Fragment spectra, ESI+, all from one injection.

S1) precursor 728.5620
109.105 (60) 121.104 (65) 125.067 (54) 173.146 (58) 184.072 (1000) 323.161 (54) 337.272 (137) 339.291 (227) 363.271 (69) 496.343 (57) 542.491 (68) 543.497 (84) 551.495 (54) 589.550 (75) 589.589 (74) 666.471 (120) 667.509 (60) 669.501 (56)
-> Tentative composition C41H79NO7P+. Observed at 495 s.
Fragment ions: 323.161: C14H28O6P+; 337.272: C21H37O3+; 542.491: C36H64NO2+; 589.589: C40H77O2+; 667.509: C39H72O6P+ (loss of C2H7NO)

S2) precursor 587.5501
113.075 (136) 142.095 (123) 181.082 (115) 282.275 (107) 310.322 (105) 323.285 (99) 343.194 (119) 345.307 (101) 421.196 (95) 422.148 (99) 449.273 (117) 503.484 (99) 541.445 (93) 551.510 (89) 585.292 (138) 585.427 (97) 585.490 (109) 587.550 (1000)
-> The ion is C36H72N2NaO2+. This ion alone may not settle the call. Observed at 623 s.

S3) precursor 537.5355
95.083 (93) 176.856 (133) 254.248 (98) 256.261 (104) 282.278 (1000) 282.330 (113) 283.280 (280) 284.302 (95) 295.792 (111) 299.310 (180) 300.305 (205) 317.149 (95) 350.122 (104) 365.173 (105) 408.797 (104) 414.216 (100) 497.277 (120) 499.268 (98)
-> Tentative composition C34H69N2O2+. Some main peaks are unassigned, so the spectrum may be mixed. Observed at 630 s.

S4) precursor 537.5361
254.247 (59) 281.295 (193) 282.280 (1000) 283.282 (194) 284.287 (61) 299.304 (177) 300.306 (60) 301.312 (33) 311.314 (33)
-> [M+H]+ of C34H68N2O2; a weak lead is N-[2-(hexadecanoylamino)ethyl]hexadecanamide, CCCCCCCCCCCCCCCC(=O)NCCNC(=O)CCCCCCCCCCCCCCC or something close to it. Likely class: Fatty Acyls. Observed at 638 s.
Structure candidates for C34H68N2O2 [M+H]+, most likely first: N-[2-(hexadecanoylamino)ethyl]hexadecanamide, CCCCCCCCCCCCCCCC(=O)NCCNC(=O)CCCCCCCCCCCCCCC 0.65; none of these 0.35
Fragment ions: 254.247: C16H32NO+; 281.295: C18H37N2+; 282.280: C18H36NO+; 299.304: C18H39N2O+

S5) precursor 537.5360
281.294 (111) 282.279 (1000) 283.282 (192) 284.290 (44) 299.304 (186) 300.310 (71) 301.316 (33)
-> [M+H]+ of C34H68N2O2; a weak lead is N-[2-(hexadecanoylamino)ethyl]hexadecanamide, CCCCCCCCCCCCCCCC(=O)NCCNC(=O)CCCCCCCCCCCCCCC or something close to it. Likely class: Fatty Acyls. Observed at 639 s.
Structure candidates for C34H68N2O2 [M+H]+, most likely first: N-[2-(hexadecanoylamino)ethyl]hexadecanamide, CCCCCCCCCCCCCCCC(=O)NCCNC(=O)CCCCCCCCCCCCCCC 0.66; none of these 0.34
Fragment ions: 281.294: C18H37N2+; 282.279: C18H36NO+; 299.304: C18H39N2O+

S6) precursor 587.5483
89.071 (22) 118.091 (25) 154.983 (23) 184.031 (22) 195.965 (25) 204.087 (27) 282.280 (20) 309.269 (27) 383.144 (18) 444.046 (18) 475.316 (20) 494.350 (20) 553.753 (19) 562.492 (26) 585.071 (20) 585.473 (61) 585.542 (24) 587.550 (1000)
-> The ion is C36H72N2NaO2+. This ion alone may not settle the call. Observed at 642 s.

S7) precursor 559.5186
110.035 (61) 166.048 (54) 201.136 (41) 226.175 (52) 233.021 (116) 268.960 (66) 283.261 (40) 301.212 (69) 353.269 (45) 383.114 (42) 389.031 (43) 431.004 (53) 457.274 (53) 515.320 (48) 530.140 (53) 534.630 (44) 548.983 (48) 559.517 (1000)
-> The ion is C34H68N2NaO2+. This ion alone may not settle the call. Observed at 668 s.

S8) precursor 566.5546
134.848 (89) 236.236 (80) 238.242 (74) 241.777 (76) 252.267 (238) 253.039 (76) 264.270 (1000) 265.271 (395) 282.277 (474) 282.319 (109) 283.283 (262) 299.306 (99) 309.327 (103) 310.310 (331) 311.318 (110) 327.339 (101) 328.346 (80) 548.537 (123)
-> A weak lead: Cer 36:1;O2, C36H71NO3, [M+H]+. Observed at 671 s.
Fragment ions: 236.236: C16H30N+; 252.267: C17H34N+; 264.270: C18H34N+; 310.310: C20H40NO+; 548.537: C36H70NO2+ (loss of H2O)

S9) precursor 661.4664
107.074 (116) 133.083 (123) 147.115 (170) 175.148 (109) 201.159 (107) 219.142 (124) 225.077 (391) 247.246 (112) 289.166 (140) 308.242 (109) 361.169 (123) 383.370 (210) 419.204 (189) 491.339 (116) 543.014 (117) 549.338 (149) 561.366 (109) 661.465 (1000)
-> Tentative composition C37H66NaO8+. This ion alone may not settle the call. Observed at 679 s.

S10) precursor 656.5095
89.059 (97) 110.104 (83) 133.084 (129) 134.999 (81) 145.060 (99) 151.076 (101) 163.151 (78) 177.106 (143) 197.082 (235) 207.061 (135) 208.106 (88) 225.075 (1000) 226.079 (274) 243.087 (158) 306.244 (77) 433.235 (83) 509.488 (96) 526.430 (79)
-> Tentative composition C37H70NO8+. Likely class: Carboxylic acids and derivatives. A better scan would help confirm this. Observed at 681 s.
Fragment ions: 151.076: C9H11O2+; 197.082: C13H11NO+•; 225.075: C11H13O5+; 243.087: C11H15O6+; 306.244: C19H32NO2+

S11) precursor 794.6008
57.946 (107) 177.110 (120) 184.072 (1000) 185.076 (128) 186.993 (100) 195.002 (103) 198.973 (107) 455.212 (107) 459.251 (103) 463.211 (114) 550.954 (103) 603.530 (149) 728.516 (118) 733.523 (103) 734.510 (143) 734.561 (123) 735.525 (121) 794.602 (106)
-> A weak lead: PC O-38:5, C46H84NO7P, [M+H]+. Observed at 683 s.

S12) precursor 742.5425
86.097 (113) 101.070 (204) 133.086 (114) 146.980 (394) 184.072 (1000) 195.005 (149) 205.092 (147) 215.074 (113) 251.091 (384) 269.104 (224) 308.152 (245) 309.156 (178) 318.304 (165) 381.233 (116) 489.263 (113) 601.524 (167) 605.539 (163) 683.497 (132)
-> Tentative composition C41H77NO8P+. Observed at 684 s.
Fragment ions: 86.097: C5H12N+; 195.005: C5H8O6P+; 215.074: C16H9N+•; 251.091: C13H15O5+; 269.104: C16H15NO3+•; 308.152: C17H25O3P+•; 309.156: C16H23NO5+•; 489.263: C24H42O8P+; 683.497: C39H72O7P+ (loss of C2H5NO)

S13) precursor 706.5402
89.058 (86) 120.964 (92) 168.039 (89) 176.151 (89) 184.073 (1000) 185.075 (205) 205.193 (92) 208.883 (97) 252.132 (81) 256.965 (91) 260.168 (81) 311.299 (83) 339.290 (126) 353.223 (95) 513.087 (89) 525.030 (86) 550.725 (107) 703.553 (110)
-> Likely the lipid PC 30:0 (C38H76NO8P, [M+H]+). Observed at 697 s.
Fragment ions: 339.290: C21H39O3+; 353.223: C20H34O3P+

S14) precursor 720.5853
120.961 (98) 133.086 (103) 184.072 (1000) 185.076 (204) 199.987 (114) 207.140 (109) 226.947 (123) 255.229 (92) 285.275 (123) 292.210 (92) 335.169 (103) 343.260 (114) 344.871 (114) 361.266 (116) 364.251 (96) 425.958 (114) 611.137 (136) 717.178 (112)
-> A weak lead: PC O-32:0, C40H83NO7P, [M]+. Observed at 746 s.

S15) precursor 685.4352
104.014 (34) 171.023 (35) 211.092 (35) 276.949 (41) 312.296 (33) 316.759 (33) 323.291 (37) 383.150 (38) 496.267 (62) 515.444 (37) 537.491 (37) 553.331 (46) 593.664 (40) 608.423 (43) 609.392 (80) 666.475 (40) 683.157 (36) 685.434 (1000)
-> Tentative composition C42H63NaO4P+. This ion alone may not settle the call. Observed at 773 s.

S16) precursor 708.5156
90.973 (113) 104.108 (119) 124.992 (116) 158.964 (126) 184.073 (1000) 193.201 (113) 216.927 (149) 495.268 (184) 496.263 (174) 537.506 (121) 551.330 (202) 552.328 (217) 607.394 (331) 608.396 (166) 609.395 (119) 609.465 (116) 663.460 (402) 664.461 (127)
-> Tentative composition C37H75NO9P+. Observed at 787 s.
Fragment ions: 552.328: C26H51NO9P+; 607.394: C31H60O9P+; 609.465: C36H66O5P+ (loss of CH9NO4); 663.460: C35H68O9P+ (loss of C2H7N)

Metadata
Source: Homo sapiens
Instrument: maXis
Method: maXis
Material: sputum
Clinical group: non-cystic fibrosis
Time: day -66
Project: Rapid Response non-CF1
Keywords: sputum
